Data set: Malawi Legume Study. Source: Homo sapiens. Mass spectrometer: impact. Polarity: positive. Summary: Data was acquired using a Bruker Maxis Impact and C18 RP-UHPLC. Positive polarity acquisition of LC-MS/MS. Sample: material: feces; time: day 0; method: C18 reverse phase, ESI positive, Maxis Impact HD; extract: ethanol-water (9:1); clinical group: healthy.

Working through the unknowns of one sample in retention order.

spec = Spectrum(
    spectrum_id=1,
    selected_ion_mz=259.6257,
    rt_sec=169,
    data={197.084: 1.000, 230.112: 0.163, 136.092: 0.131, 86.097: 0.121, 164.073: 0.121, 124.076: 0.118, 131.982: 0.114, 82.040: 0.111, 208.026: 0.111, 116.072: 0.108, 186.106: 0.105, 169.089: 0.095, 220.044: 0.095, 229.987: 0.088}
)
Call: No formula scored well. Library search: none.

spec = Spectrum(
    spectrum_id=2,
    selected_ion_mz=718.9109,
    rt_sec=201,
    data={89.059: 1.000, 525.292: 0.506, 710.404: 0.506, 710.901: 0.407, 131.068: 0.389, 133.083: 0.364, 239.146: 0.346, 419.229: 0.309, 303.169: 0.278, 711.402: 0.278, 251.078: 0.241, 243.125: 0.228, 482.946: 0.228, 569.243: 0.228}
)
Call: Fragments with one fitting formula: 89.059 C4H9O2+. No formula scored well. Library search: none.

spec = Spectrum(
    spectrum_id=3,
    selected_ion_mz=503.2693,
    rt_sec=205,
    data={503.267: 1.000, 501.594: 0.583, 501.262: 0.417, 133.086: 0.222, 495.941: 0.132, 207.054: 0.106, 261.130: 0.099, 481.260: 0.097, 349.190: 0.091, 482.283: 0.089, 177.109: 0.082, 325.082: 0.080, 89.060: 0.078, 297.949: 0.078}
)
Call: Fragments with one fitting formula: 133.086 C6H13O3+, 89.060 C4H9O2+. No formula scored well. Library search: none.

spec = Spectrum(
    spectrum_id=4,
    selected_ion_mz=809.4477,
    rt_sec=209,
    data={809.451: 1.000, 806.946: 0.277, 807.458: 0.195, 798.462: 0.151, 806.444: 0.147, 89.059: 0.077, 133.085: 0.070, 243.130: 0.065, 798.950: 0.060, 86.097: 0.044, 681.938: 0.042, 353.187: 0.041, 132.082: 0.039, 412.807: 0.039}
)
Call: Fragments with one fitting formula: 89.059 C4H9O2+. No formula scored well. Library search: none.

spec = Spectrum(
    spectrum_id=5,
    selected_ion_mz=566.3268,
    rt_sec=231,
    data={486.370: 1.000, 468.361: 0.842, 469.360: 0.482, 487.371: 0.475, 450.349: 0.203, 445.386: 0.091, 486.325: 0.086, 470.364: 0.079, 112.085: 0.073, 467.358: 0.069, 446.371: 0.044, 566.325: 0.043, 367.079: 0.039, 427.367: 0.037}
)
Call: C29H48N3O6S+; most likely C29H47N3O6S as [M+H]+. No structure assigned.

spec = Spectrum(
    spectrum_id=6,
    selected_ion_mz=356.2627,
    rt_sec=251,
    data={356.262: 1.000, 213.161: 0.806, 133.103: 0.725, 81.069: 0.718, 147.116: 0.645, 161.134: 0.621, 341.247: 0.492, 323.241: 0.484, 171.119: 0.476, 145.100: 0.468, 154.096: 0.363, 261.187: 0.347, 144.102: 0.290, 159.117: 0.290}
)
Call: Fragments with one fitting formula: 147.116 C11H15+, 145.100 C11H13+, 81.069 C6H9+. No formula scored well. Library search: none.

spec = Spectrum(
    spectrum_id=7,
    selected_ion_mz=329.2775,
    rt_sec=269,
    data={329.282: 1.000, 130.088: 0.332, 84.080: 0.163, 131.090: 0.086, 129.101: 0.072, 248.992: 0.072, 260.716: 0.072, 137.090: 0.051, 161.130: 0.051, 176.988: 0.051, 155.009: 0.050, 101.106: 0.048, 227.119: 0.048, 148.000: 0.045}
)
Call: Fragments with one fitting formula: 84.080 C5H10N+. No formula scored well. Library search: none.

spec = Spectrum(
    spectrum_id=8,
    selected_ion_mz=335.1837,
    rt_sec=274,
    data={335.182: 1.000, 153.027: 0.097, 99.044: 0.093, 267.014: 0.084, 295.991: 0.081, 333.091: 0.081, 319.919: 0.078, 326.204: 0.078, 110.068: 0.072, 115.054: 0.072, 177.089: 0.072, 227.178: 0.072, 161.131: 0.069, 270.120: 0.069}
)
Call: Ion formula probably C17H28NaO5+.

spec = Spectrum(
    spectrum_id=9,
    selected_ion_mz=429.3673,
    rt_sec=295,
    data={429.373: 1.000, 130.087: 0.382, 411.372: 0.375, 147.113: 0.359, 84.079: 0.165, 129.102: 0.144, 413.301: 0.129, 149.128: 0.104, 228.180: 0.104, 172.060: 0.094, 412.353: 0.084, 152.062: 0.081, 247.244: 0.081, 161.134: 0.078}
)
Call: Fragments with one fitting formula: 147.113 C6H15N2O2+, 130.087 C6H12NO2+. No formula scored well. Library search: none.

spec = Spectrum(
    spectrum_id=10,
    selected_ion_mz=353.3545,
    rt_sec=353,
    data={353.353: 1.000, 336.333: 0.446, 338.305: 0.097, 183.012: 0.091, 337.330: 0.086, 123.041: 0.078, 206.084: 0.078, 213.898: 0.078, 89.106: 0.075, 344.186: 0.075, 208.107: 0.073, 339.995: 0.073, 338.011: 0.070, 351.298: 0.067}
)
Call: The ion is C22H45N2O+. This scan alone may not settle the call.

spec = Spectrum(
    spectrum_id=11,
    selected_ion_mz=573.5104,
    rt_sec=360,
    data={269.247: (1.000, "C17H33O2+"), 270.252: 0.236, 251.237: (0.205, "C17H31O+"), 233.228: 0.083, 171.137: (0.065, "C10H19O2+"), 97.066: 0.056, 162.112: 0.054, 185.156: 0.051, 149.135: 0.048, 135.115: 0.046, 252.239: 0.046, 213.184: (0.042, "C13H25O2+"), 139.113: 0.036, 153.127: 0.034}
)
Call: Ion formula probably C34H69O6+.

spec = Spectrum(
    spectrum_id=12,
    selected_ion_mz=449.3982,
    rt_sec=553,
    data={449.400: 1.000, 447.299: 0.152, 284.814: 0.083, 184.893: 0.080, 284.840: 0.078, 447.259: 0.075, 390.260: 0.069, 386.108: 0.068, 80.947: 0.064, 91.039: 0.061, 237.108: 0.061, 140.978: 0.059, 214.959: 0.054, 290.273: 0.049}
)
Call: Fragments with one fitting formula: 91.039 C3H7O3+. No formula scored well. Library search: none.
